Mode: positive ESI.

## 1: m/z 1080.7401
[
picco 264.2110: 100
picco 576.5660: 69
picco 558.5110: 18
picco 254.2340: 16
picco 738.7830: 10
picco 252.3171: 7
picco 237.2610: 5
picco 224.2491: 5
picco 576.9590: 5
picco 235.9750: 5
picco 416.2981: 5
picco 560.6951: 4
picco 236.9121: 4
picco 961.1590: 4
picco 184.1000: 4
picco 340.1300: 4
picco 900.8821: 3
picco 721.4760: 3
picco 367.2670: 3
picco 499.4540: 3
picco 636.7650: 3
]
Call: Tentative composition C56H106NO18+. Some main peaks are unassigned, so the spectrum may be mixed. Observed at 27.8 min.

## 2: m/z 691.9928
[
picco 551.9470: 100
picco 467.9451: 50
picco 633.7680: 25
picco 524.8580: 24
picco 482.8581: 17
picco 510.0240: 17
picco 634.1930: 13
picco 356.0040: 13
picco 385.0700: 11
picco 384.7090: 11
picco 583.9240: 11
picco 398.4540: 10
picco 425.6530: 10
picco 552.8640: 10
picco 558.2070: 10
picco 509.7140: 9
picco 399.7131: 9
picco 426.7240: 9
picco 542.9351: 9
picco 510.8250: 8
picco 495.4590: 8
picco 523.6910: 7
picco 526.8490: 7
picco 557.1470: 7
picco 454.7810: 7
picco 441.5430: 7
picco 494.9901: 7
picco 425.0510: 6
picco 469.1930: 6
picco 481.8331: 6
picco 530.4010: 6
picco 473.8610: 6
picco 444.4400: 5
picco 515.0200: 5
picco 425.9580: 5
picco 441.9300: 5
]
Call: Reads as inorganic or metal-containing ion. Observed at 27.8 min.

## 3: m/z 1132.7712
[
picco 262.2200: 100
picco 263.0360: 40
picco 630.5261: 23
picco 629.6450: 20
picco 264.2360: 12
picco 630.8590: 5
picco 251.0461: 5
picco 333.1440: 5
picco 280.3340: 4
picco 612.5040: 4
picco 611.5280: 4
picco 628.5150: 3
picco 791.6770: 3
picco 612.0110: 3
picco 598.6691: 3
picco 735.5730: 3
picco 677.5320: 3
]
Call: Composition C60H110NO18+; not identified further. This scan alone may not settle the call. Some main peaks are unassigned, so the spectrum may be mixed. Observed at 27.9 min.

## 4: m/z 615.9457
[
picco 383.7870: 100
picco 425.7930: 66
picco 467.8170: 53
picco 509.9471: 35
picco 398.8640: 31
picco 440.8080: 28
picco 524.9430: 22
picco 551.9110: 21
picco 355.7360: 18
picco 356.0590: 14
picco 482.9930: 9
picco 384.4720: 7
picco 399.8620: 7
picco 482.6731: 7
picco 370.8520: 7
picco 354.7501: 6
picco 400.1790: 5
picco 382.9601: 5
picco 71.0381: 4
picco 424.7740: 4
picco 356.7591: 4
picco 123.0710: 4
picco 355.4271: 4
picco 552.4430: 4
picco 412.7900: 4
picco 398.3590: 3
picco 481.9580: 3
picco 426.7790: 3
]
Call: Reads as inorganic or metal-containing ion. Observed at 27.9 min.

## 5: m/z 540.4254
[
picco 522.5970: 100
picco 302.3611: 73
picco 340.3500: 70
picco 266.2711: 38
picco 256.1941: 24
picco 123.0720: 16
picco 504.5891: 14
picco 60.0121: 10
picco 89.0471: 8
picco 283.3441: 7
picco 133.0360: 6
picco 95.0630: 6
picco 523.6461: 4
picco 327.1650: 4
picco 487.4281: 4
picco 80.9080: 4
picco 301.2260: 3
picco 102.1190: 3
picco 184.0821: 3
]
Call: Tentative composition C31H58NO6+. Some main peaks are unassigned, so the spectrum may be mixed. Observed at 27.9 min.

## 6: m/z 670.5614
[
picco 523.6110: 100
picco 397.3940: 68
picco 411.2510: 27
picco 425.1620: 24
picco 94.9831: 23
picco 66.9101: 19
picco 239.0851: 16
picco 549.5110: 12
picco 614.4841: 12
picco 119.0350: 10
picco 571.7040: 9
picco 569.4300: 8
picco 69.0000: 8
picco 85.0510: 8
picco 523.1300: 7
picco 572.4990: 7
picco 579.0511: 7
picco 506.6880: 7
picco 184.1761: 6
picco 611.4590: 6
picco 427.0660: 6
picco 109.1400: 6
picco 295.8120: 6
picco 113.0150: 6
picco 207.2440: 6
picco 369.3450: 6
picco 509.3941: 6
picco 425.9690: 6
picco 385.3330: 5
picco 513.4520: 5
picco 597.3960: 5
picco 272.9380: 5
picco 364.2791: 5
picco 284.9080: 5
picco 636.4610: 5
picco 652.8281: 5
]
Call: Tentative composition C39H76NO7+. This scan alone may not settle the call. Some main peaks are unassigned, so the spectrum may be mixed. Observed at 27.9 min.

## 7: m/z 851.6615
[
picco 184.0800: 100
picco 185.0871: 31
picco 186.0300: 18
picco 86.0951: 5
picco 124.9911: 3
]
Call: Tentative composition C47H93N2NaO7P+. This ion alone may not settle the call. Observed at 27.9 min.

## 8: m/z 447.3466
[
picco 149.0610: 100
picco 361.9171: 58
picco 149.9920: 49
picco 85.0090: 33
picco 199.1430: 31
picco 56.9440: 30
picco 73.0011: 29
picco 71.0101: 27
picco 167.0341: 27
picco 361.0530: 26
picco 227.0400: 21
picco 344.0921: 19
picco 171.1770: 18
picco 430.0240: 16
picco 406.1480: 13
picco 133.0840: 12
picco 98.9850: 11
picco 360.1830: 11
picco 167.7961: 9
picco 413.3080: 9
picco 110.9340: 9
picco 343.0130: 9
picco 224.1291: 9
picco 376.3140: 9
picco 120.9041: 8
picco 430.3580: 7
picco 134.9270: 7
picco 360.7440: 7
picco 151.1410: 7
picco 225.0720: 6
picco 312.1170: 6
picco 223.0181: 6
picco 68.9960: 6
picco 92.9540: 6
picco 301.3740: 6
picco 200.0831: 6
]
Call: Tentative composition C28H47O4+. Some main peaks are unassigned, so the spectrum may be mixed. Observed at 27.9 min.

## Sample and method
Sample origin: Homo sapiens
Acquired on: Orbitrap Eclipse
Study design: Lipidomics of NIST SRM 1950 reference plasma was used to test a capillary LC/nanoelectrospray method on an Orbitrap Tribrid instrument. MS/MS acquisition in the Orbitrap analyzer was compared with acquisition in the quadrupole linear ion trap (QLT), each in triplicate.
Sample: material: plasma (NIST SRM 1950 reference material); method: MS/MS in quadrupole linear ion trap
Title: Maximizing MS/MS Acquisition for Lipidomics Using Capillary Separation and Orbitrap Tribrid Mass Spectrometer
